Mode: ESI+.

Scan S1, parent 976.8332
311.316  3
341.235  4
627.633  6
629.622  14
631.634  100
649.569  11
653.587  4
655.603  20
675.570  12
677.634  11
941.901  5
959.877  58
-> Best ion formula, uncertain: C63H110NO6+. A better scan would help confirm this. Eluted at 70.5 min.

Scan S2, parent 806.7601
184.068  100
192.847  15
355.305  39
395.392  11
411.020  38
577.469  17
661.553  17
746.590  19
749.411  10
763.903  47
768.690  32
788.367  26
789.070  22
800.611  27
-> Best ion formula, uncertain: C51H100NO5+. A better scan would help confirm this. Eluted at 70.5 min.

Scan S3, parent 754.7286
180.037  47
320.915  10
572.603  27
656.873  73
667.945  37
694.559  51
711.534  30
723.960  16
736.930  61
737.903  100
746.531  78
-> Best ion formula, uncertain: C47H96NO5+. A better scan would help confirm this. Eluted at 70.4 min.

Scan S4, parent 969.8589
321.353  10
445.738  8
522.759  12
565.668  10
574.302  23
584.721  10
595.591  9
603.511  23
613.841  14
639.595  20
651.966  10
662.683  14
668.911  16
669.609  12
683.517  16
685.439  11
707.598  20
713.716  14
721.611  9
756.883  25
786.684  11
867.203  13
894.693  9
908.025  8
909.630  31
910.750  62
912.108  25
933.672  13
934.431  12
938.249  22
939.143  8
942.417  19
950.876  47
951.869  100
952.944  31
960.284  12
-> Best ion formula, uncertain: C61H113N2O6+. This ion alone may not settle the call. Eluted at 70.9 min.

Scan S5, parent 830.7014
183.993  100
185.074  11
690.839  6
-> Best ion formula, uncertain: C48H97NO7P+. A better scan would help confirm this. Eluted at 70.6 min.

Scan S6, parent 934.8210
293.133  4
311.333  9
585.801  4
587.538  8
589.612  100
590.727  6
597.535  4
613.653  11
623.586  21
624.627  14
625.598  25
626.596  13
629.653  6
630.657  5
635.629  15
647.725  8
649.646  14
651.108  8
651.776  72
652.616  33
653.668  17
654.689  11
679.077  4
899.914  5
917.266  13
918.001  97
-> Best ion formula, uncertain: C61H108NO5+. A better scan would help confirm this. Eluted at 70.8 min.

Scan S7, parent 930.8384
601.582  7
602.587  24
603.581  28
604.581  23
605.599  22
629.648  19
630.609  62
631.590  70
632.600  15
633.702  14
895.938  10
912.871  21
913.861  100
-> Best ion formula, uncertain: C59H110NO6+. The selected precursor is its M+2 isotope peak. Eluted at 70.8 min.

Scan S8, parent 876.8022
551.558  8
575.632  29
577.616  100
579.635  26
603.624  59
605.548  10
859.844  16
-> Ion formula C55H106NO6+; adduct and structure open. A better scan would help confirm this. Eluted at 70.9 min.

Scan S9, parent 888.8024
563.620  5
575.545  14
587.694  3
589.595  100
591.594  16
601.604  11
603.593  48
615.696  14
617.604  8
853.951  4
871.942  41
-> Best ion formula, uncertain: C56H106NO6+. Eluted at 70.4 min.

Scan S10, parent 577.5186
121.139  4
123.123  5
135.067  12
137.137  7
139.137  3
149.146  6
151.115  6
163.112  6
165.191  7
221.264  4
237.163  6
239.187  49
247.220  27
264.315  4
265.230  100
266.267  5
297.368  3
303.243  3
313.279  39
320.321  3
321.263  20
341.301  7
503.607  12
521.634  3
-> Ion formula C37H69O4+; adduct and structure open. A better scan would help confirm this. Eluted at 70.9 min.

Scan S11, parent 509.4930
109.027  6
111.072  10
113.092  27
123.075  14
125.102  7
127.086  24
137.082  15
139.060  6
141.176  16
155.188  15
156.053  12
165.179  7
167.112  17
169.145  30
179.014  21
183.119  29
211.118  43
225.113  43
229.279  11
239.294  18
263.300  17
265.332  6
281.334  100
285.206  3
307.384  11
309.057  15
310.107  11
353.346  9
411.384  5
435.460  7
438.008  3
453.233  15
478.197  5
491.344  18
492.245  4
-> Best ion formula, uncertain: C33H65O3+. A better scan would help confirm this. Eluted at 70.4 min.

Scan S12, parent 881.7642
577.593  9 "C39H77O2+"
597.662  5
599.578  100 "C41H75O2+"
600.519  8
603.658  4
625.604  52
626.662  4
627.654  4
-> Best ion formula, uncertain: C57H101O6+. Eluted at 70.8 min.

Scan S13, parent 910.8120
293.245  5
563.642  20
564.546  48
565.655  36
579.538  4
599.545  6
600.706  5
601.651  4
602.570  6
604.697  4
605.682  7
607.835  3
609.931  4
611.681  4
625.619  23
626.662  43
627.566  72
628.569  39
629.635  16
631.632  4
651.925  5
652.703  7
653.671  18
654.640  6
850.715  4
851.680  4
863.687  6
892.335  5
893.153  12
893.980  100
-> Best ion formula, uncertain: C59H106NO5+. The selected precursor is its M+2 isotope peak. Eluted at 70.8 min.

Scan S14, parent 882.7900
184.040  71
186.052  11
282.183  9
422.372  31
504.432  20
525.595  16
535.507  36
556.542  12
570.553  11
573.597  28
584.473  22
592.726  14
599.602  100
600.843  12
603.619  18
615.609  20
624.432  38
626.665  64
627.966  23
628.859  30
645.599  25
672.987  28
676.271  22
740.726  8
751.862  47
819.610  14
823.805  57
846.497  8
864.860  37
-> Best ion formula, uncertain: C57H104NO5+. A better scan would help confirm this. Eluted at 70.4 min.

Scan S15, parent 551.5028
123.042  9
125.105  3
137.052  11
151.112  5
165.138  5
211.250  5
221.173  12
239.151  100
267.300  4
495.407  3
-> Ion formula C35H67O4+; adduct and structure open. A better scan would help confirm this. Eluted at 70.7 min.

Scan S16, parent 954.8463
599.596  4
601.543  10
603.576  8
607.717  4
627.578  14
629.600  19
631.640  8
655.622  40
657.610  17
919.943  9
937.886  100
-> Ion formula C61H112NO6+; adduct and structure open. A better scan would help confirm this. Much of the strong signal is not assigned to this ion. Eluted at 70.9 min.

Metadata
Sample origin: Homo sapiens
MS platform: LTQ Orbitrap Velos
Treatment: mock infection
Strain: Calu-3
Extract: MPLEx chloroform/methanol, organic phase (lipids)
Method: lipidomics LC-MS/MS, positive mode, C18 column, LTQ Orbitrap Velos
Time: 7 h
Material: cultured lung cells, lipid extract
Study: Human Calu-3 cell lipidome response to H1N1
